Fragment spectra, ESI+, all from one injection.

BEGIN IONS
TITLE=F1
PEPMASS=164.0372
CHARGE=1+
76.0217 50 C2H6NS+ (C3H4O3 lost)
84.9597 26
100.0755 13 C5H10NO+ (O2S lost)
105.0005 15 C3H5O2S+ (C2H5NO lost)
122.0269 100 C3H8NO2S+ (C2H2O lost)
122.0602 12
124.0392 13
135.0550 16
141.0248 23
147.0461 32
END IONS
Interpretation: Ion C5H10NO3S+, likely [M+H]+ of C5H9NO3S; structure open. This scan alone may not settle the call. (p = 0.89). Retention 52 s.
Possible structures for C5H9NO3S [M+H]+ (probability): 0.25 N-acetyl-l-cysteine, CC(=O)NC(CS)C(=O)O; 0.07 S-Acetyl-Cysteine, CC(=O)SCC(N)C(=O)O; 0.68 not listed

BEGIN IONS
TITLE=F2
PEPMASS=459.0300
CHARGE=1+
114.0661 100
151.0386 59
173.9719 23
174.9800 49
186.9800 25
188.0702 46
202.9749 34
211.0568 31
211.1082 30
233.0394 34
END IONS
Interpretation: Small ions: 114.0661 C4H8N3O+. Retention 54 s.

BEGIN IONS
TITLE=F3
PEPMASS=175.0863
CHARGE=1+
61.0400 20
86.0601 100 C4H8NO+ (C6H3N lost)
89.9636 46
100.0756 65
114.0913 38
115.0752 27
118.0650 27 C8H8N+ (C2H3NO lost)
130.0651 86 C9H8N+ (CH3NO lost)
157.0760 43 C10H9N2+ (H2O lost)
158.0602 26 C10H8NO+ (NH3 lost)
END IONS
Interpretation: Ion C10H11N2O+, likely [M+H]+ of C10H10N2O; structure open. (p = 0.84). Retention 54 s.
Possible structures for C10H10N2O [M+H]+ (probability): 0.13 2-amino-1-(1H-indol-3-yl)ethanone, NCC(=O)c1c[nH]c2ccccc12; 0.03 N-(1H-indol-3-ylmethyl)formamide, O=CNCc1c[nH]c2ccccc12; 0.84 not listed

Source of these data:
Species: Homo sapiens
MS platform: Q Exactive
Study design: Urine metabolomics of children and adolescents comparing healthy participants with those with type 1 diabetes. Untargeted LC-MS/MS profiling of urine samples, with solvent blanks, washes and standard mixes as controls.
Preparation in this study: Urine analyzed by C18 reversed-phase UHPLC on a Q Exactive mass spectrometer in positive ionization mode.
Material: urine
Method: C18 RP-UHPLC positive mode, Q Exactive
Clinical group: type 1 diabetes
Project: SEED Grants - - Urine
Tags: GNPS, Urine, SEED Grants, Metabolomics
Accession: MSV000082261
